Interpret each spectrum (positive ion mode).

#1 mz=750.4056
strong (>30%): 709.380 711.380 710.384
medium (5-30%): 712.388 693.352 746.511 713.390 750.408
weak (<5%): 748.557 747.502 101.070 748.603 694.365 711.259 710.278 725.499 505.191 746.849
Tentative formulas, best first: C39H60NO13+ (score 0.16, explains 65%). RT 834 s.

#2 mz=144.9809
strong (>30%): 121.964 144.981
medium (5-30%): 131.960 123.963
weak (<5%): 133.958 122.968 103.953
Likely inorganic or metal-containing ion. Estimated probability 0.80. RT 834 s.

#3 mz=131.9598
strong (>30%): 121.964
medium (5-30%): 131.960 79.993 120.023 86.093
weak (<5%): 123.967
Likely inorganic or metal-containing ion. This scan alone may not settle the call. Estimated probability 0.77. RT 835 s.

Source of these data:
Species: Mus musculus
Instrument: maXis
Material: feces
Genotype: Iga knockout
Antibiotics: none
Health: NASH, no IgA
Extract: ethanol-water (9:1)
Time: 6 months
Strain: C57Bl/6
Treatment: normal chow diet
Method: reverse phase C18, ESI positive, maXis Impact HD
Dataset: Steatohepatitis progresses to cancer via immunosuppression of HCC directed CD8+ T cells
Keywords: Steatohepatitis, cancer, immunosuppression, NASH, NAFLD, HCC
